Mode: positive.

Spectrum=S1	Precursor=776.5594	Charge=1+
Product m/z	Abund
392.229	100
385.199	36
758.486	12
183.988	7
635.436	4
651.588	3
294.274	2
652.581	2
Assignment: Composition C45H79NO7P+; not identified further. A better scan would help confirm this. RT 21.5 min.

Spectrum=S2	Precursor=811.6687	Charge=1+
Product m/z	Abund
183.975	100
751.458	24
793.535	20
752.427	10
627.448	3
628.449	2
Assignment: Tentative composition C47H92N2O6P+. A better scan would help confirm this. RT 22.5 min.

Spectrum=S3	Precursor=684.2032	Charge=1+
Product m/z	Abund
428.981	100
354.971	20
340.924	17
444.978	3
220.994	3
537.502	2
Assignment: Likely siloxane background ion. A better scan would help confirm this. RT 21.6 min.

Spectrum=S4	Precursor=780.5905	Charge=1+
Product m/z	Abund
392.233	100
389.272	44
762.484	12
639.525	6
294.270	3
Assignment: Tentatively the lipid PE 40:3 (C45H84NO8P, [M+H-H2O]+). RT 22.7 min.
Peak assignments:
- 392.233 C22H35NO3P+
- 389.272 C27H35NO+•

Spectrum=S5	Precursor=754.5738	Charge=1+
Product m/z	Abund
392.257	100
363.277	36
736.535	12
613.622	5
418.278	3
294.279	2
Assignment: Tentative composition C43H81NO7P+. A better scan would help confirm this. RT 22.4 min.
Peak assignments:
- 363.277 C22H37NO3+•

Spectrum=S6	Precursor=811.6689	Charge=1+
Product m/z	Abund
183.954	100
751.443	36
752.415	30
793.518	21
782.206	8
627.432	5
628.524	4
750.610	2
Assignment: Tentative composition C47H92N2O6P+. A better scan would help confirm this. RT 22.7 min.

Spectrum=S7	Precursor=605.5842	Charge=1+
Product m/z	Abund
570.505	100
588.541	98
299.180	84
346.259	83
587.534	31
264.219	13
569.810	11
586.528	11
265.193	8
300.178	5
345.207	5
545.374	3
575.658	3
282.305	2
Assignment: Likely inorganic or metal-containing ion. A better scan would help confirm this. RT 22.7 min.

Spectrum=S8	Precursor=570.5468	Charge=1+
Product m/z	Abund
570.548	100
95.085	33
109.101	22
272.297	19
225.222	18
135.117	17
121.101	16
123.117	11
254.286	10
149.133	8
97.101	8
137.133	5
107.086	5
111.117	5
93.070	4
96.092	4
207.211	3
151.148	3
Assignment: Small ions: 151.148 C11H19+, 149.133 C11H17+, 137.133 C10H17+, 135.117 C10H15+, 123.117 C9H15+, 121.101 C9H13+, 111.117 C8H15+, 109.101 C8H13+, 107.086 C8H11+, 97.101 C7H13+, 95.085 C7H11+, 93.070 C7H9+. RT 22.5 min.

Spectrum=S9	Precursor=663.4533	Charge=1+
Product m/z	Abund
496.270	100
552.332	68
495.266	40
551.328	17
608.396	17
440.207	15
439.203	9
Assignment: Likely Tris(2,4-di-tert-butylphenyl)phosphate, CC(C)(C)c1ccc(OP(=O)(Oc2ccc(C(C)(C)C)cc2C(C)(C)C)Oc2ccc(C(C)(C)C)cc2C(C)(C)C)c(C(C)(C)C)c1 (C42H63O4P, [M+H]+). RT 21.2 min.

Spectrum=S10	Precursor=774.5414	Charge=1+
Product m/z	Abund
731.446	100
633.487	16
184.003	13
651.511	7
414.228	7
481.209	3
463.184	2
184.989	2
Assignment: Tentative composition C43H78NNaO7P+. A better scan would help confirm this. Some main peaks are unassigned, so the spectrum may be mixed. RT 21.8 min.

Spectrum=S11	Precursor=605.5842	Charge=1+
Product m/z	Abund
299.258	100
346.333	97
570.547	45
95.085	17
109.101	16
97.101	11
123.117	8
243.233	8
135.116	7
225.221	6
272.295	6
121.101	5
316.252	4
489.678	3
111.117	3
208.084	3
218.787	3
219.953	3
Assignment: Mass differences fit H2O + NH3 to 570.547. Small ions: 135.116 C10H15+, 123.117 C9H15+, 109.101 C8H13+, 97.101 C7H13+, 95.085 C7H11+. RT 22.5 min.

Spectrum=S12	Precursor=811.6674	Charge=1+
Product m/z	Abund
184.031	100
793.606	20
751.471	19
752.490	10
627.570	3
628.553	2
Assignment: Tentatively the lipid SM 42:3;O2 (C47H91N2O6P, [M+H]+). A better scan would help confirm this. RT 22.2 min.

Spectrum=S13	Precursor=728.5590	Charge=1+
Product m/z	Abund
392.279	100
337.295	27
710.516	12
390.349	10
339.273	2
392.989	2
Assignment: Tentative composition C41H79NO7P+. Class: Glycerophospholipids. RT 22.0 min.
Peak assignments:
- 392.279 C23H38NO4+

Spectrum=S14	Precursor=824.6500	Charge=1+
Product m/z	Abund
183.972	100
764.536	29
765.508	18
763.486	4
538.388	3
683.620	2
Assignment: Tentative composition C48H91NO7P+. A better scan would help confirm this. Some main peaks are unassigned, so the spectrum may be mixed. RT 23.0 min.

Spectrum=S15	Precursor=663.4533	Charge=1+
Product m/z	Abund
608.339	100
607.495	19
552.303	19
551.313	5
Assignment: Composition C42H64O4P+; not identified further. A better scan would help confirm this. Some main peaks are unassigned, so the spectrum may be mixed. RT 21.2 min.

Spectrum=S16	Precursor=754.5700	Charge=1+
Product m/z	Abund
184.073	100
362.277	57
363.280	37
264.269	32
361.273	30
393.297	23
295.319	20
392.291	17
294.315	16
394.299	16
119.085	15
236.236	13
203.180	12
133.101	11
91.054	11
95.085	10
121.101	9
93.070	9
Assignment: Small ions: 133.101 C10H13+, 121.101 C9H13+, 119.085 C9H11+, 95.085 C7H11+, 93.070 C7H9+, 91.054 C7H7+. RT 21.9 min.

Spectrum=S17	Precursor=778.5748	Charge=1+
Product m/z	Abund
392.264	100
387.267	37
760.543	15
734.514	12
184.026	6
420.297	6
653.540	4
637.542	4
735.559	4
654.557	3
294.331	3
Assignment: Composition C45H81NO7P+; not identified further. A better scan would help confirm this. RT 22.4 min.

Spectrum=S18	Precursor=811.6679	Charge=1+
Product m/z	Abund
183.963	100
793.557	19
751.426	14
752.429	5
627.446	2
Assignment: Tentative composition C47H92N2O6P+. Another ion of the same compound would help confirm this. Some main peaks are unassigned, so the spectrum may be mixed. RT 22.4 min.

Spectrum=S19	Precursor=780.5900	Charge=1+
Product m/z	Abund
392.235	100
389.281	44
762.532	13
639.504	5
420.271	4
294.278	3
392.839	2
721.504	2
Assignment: Tentative composition C45H83NO7P+. Class: Glycerophospholipids. A better scan would help confirm this. RT 22.8 min.
Peak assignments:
- 392.235 C22H35NO3P+
- 389.281 C21H42O4P+

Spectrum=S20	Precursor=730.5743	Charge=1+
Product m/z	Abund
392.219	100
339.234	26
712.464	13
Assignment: Composition C41H81NO7P+; not identified further. A better scan would help confirm this. RT 23.0 min.
Peak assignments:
- 392.219 C18H35NO6P+

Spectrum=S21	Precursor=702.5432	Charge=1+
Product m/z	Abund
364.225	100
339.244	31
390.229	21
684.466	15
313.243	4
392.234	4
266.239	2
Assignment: Ion C39H77NO7P+, likely [M+H]+ of C39H76NO7P; structure open. A better scan would help confirm this. RT 21.7 min.
Peak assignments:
- 364.225 C17H35NO5P+

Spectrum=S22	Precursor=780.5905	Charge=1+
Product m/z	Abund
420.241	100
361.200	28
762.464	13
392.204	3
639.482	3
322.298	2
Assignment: Composition C45H83NO7P+; not identified further. Class: Glycerophospholipids. A better scan would help confirm this. RT 23.0 min.
Peak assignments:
- 420.241 C24H37O4P+•

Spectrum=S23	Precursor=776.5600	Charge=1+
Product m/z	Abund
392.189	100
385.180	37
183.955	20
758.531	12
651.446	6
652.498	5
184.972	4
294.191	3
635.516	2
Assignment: Composition C45H79NO7P+; not identified further. Class: Glycerophospholipids. A better scan would help confirm this. RT 21.4 min.
Peak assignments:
- 385.180 C26H25O3+

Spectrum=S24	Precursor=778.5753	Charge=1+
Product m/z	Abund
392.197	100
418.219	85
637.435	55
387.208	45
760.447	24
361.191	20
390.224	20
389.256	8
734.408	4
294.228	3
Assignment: Composition C45H81NO7P+; not identified further. A better scan would help confirm this. RT 21.8 min.

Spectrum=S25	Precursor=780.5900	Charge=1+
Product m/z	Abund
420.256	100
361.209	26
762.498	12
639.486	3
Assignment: Composition C45H83NO7P+; not identified further. A better scan would help confirm this. RT 23.1 min.

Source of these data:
Organism: Homo sapiens
Acquired on: LTQ Velos ETD
Study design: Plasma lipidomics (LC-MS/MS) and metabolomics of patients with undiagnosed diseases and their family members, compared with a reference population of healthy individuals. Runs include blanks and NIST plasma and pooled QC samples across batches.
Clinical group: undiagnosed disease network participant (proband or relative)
Material: blood plasma
Method: LC-MS/MS lipidomics, positive mode
Study: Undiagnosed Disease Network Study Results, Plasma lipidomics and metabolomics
